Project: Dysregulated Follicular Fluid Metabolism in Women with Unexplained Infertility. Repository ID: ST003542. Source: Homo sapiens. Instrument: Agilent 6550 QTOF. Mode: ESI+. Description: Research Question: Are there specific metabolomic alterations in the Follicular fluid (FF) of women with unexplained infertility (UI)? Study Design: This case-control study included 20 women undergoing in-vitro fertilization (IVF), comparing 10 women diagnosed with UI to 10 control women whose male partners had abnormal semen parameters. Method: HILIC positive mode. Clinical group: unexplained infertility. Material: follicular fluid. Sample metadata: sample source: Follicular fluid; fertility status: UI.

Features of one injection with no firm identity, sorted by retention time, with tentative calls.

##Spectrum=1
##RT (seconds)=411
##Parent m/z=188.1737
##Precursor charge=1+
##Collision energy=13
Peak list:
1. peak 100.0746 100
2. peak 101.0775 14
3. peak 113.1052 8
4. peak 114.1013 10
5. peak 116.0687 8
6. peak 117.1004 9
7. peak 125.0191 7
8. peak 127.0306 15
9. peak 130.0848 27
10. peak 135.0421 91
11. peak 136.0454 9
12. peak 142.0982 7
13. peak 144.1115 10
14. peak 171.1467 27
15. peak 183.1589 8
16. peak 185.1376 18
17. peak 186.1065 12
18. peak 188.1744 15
Neutral losses: NH3 to 171.1467. Small ions: 144.1115 C6H14N3O+, 117.1004 C5H13N2O+, 114.1013 C5H12N3+. No formula scored well. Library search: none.

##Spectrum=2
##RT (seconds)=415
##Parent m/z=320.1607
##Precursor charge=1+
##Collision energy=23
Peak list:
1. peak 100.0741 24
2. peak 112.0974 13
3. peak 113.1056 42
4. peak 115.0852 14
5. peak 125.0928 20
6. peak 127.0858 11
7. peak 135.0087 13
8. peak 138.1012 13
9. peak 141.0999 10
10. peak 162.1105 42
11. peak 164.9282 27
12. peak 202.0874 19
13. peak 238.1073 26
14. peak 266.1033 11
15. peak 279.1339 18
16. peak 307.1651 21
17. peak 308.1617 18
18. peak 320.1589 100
Small ions: 138.1012 C7H12N3+, 115.0852 C5H11N2O+, 113.1056 C6H13N2+. No formula scored well. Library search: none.

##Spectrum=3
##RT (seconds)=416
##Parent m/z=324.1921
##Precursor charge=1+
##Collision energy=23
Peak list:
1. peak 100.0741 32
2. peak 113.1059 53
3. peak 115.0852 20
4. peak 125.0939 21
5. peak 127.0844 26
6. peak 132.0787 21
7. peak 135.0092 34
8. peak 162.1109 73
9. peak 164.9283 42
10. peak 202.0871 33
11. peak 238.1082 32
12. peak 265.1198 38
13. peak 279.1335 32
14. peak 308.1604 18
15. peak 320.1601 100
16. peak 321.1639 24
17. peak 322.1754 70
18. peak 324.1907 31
Neutral losses: C2H7N to 279.1335, C3H9N to 265.1198. Small ions: 115.0852 C5H11N2O+, 113.1059 C6H13N2+. No formula scored well. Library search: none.

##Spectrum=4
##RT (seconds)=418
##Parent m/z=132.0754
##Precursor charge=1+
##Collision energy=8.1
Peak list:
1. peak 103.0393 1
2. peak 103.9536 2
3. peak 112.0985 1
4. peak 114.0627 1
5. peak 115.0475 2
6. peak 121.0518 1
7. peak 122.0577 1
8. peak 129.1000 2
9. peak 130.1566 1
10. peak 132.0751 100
The ion is C4H10N3O2+. A better scan would help confirm this.

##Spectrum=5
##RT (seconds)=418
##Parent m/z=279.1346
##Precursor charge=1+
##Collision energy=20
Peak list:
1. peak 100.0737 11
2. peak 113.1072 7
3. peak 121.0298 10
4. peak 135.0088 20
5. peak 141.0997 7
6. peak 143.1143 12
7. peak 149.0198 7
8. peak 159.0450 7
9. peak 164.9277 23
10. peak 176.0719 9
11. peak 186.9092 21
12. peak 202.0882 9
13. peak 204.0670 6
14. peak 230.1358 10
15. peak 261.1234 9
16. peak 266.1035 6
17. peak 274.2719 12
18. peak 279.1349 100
Neutral losses: H2O to 261.1234. Small ions: 113.1072 C6H13N2+. No formula scored well. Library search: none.

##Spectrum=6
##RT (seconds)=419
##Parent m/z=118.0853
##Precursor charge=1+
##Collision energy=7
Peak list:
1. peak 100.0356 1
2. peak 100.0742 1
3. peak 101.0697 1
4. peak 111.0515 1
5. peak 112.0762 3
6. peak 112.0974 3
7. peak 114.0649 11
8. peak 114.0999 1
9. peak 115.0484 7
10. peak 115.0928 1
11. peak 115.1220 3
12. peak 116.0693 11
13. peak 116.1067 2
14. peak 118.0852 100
Neutral losses: H2O to 100.0742. The ion is C5H12NO2+.

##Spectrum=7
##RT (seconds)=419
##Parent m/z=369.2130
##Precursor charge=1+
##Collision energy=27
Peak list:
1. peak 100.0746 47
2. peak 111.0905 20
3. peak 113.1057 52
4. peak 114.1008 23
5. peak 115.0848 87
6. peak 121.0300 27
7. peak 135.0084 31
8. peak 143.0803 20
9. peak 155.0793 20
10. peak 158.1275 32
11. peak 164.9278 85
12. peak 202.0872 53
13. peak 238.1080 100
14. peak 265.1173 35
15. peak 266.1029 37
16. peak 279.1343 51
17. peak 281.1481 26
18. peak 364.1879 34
Small ions: 115.0848 C5H11N2O+, 114.1008 C5H12N3+, 113.1057 C6H13N2+. No formula scored well. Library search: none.

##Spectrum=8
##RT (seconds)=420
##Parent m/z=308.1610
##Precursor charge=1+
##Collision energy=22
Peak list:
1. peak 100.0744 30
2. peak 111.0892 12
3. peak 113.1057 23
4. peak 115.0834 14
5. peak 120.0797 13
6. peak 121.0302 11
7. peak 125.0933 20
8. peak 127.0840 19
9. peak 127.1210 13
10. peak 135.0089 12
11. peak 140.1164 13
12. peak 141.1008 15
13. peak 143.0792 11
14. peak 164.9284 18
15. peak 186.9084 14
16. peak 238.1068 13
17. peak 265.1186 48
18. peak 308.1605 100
Small ions: 140.1164 C7H14N3+, 127.1210 C7H15N2+, 113.1057 C6H13N2+. No formula scored well. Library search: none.

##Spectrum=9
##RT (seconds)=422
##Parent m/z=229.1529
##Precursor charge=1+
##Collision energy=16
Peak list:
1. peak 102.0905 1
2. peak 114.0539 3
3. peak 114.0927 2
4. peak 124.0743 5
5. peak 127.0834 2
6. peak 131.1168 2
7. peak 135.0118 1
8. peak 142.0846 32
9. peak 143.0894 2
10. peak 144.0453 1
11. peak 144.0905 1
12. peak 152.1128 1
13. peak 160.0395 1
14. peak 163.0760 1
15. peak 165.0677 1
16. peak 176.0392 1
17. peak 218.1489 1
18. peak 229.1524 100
Tentatively Tmap, CC(C(=O)N1CCCC1C(=O)[O-])[N+](C)(C)C (C11H21N2O3, [M]+). A better scan would help confirm this.
Chance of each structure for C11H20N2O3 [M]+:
Tmap, CC(C(=O)N1CCCC1C(=O)[O-])[N+](C)(C)C, p=0.63
none of these, p=0.37

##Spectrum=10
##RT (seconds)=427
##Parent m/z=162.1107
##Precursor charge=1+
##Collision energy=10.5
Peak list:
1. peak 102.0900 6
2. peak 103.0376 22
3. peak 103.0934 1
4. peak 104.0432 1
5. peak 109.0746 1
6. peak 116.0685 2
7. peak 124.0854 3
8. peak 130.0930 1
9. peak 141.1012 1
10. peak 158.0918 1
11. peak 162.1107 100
Neutral losses: C3H9N to 103.0376, C2H4O2 to 102.0900. The ion is C7H16NO3+. A better scan would help confirm this.

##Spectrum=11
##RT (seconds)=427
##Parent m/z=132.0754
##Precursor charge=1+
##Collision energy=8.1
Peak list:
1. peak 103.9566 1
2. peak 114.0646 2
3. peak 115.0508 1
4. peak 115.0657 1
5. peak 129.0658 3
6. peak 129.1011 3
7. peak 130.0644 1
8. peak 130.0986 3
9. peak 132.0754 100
Neutral losses: H2O to 114.0646. The ion is C4H10N3O2+. A better scan would help confirm this.

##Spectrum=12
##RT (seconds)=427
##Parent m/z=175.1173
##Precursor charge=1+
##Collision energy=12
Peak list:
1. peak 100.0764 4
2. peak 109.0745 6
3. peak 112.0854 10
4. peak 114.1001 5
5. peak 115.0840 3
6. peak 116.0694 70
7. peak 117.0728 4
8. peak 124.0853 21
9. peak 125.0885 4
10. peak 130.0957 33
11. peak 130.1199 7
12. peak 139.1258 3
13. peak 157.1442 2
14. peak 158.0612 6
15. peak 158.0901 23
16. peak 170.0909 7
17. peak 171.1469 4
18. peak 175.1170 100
Neutral losses: NH3 to 158.0901, CH3NO to 130.0957. Main product ions: 130.0957 C5H12N3O+, 116.0694 C5H10NO2+. Likely Arginine, NC(N)=NCCCC(N)C(=O)O (C6H14N4O2, [M+H]+). Class: Carboxylic acids and derivatives.
Chance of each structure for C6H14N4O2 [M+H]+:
Arginine, NC(N)=NCCCC(N)C(=O)O, p=0.82
none of these, p=0.18

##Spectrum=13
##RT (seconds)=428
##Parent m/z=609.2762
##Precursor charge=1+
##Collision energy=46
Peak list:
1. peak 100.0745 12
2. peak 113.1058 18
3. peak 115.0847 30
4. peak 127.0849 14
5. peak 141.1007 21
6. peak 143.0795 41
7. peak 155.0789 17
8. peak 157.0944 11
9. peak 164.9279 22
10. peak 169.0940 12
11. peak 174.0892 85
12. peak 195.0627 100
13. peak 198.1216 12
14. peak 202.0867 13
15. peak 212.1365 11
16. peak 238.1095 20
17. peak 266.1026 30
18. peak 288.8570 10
Tentatively Reserpine, COC(=O)C1C2CC3c4[nH]c5cc(OC)ccc5c4CCN3CC2CC(OC(=O)c2cc(OC)c(OC)c(OC)c2)C1OC (C33H40N2O9, [M+H]+).
Chance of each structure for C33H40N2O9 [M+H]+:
Reserpine, COC(=O)C1C2CC3c4[nH]c5cc(OC)ccc5c4CCN3CC2CC(OC(=O)c2cc(OC)c(OC)c(OC)c2)C1OC, p=0.62
Methoserpidine, COC(=O)C1C2CC3c4[nH]c5ccc(OC)cc5c4CCN3CC2CC(OC(=O)c2cc(OC)c(OC)c(OC)c2)C1OC, p=0.12
none of these, p=0.26

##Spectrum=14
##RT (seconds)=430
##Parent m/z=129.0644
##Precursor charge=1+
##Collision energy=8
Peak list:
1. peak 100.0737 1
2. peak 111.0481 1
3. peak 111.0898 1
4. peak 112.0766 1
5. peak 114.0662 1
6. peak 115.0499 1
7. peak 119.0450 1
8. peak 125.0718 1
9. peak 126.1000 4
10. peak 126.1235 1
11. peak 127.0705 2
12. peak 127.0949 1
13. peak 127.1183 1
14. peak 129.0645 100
Ion formula probably C5H9N2O2+. A better scan would help confirm this.

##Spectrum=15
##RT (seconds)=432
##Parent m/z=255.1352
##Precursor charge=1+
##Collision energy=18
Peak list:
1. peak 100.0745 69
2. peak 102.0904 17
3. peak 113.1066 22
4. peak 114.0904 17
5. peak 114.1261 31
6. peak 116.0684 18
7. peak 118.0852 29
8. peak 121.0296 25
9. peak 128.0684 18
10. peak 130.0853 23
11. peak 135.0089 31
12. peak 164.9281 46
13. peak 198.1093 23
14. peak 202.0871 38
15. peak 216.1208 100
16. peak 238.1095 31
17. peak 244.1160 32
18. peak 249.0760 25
Neutral losses: NH3 to 238.1095. Small ions: 118.0852 C5H12NO2+, 114.1261 C7H16N+, 113.1066 C6H13N2+. No formula scored well. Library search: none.

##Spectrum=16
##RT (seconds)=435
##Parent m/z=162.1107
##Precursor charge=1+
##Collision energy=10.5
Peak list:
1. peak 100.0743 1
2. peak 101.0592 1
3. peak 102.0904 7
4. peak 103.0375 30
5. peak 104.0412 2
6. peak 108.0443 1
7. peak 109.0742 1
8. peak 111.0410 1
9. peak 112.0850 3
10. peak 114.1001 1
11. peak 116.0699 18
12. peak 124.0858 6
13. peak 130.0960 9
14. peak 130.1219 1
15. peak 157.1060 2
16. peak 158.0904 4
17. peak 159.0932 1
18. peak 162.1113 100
Neutral losses: C2H6O to 116.0699, C3H9N to 103.0375, C2H4O2 to 102.0904. Ion formula probably C7H16NO3+.

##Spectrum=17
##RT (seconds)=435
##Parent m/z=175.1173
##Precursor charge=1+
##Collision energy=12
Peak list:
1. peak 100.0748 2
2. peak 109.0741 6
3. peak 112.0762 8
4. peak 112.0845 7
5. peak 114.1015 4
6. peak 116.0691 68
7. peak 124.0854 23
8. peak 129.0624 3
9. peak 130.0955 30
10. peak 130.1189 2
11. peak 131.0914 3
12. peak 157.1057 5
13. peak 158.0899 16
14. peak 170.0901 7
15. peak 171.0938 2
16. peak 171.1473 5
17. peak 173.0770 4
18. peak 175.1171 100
Neutral losses: NH3 to 158.0899, CH3NO to 130.0955. Tentatively Arginine, NC(N)=NCCCC(N)C(=O)O (C6H14N4O2, [M+H]+). A better scan would help confirm this.
Chance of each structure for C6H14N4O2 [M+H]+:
Arginine, NC(N)=NCCCC(N)C(=O)O, p=0.60
none of these, p=0.40

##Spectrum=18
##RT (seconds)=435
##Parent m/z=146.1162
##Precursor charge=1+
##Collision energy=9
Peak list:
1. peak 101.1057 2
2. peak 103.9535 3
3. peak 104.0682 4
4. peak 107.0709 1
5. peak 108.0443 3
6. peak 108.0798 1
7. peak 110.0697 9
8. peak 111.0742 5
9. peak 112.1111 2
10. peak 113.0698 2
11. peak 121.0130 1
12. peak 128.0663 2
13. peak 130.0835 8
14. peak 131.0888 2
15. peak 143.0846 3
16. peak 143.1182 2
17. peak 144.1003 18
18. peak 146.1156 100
Ion formula probably C7H16NO2+.

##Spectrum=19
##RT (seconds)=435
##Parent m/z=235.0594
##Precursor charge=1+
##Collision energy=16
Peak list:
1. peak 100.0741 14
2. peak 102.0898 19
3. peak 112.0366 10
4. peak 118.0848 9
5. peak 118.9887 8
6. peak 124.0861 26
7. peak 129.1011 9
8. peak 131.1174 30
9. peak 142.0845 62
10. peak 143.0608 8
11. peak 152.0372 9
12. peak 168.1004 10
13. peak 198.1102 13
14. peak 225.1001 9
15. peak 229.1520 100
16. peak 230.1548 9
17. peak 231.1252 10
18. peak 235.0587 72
Small ions: 118.0848 C5H12NO2+. No formula scored well. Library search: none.

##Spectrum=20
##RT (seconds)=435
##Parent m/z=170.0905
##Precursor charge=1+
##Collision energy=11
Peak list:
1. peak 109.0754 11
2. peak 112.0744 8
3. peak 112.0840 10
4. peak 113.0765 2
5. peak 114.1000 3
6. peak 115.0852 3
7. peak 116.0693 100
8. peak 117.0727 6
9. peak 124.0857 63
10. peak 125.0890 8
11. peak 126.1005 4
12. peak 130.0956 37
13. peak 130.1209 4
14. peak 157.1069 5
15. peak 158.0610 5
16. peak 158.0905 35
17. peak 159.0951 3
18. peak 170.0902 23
Neutral losses: CH2O2 to 124.0857. C7H12N3O2+; most likely C7H11N3O2 as [M+H]+. No structure assigned. A better scan would help confirm this.
Chance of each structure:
1-Methyl-L-histidine, Cn1cnc(CC(N)C(=O)O)c1 as [M+H]+, p=0.07
3-methylhistidine, C[n+]1c[nH]cc1CC(N)C(=O)O as [M+H]+, p=0.04
none of these, p=0.89

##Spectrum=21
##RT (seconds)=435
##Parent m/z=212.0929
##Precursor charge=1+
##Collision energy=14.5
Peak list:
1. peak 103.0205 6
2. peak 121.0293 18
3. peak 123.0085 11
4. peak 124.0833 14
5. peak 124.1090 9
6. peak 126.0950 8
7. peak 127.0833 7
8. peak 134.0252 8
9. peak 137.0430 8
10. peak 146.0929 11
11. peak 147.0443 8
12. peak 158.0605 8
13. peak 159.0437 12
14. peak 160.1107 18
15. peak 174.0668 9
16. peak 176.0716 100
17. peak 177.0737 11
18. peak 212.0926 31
Neutral losses: 2 H2O to 176.0716, C3H9NO2 to 121.0293. Tentative formulas, best first: C7H18NO4S+ (27% of fragment height). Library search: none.

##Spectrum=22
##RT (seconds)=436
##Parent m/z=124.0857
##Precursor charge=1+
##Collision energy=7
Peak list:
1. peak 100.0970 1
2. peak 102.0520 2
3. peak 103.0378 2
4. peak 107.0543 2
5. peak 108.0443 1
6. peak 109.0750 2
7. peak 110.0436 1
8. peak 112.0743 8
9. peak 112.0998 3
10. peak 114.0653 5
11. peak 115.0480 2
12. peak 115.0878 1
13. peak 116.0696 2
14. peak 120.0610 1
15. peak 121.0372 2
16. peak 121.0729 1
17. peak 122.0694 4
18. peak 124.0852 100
The ion is C6H10N3+. May be an in-source fragment.

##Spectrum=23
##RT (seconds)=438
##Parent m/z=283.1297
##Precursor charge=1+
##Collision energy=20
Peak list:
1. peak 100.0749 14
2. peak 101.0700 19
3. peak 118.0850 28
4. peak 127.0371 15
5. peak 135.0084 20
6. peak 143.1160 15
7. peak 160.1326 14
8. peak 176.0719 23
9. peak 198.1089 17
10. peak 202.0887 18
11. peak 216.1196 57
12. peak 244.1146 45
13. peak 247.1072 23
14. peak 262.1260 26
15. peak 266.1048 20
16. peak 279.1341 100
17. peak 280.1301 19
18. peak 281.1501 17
Ion formula probably C10H23N2O5S+. A better scan would help confirm this. Much of the strong signal is not assigned to this ion.

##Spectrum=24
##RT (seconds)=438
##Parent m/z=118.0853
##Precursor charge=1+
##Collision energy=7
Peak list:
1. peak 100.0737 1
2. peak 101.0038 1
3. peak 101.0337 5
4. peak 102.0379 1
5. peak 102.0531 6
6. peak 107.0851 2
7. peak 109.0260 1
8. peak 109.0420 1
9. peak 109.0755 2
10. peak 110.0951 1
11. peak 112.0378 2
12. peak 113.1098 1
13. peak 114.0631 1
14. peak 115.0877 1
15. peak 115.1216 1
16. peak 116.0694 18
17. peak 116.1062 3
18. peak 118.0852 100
The ion is C5H12NO2+. A better scan would help confirm this.

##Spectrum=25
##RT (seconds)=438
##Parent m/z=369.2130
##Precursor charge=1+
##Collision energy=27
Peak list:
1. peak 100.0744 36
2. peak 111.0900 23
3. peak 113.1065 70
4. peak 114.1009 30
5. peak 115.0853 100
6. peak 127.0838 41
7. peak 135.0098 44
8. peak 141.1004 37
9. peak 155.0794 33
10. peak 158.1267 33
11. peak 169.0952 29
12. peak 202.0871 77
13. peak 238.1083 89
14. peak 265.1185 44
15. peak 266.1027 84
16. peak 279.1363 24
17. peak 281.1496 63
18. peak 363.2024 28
Small ions: 158.1267 C7H16N3O+, 115.0853 C5H11N2O+, 113.1065 C6H13N2+. No formula scored well. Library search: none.
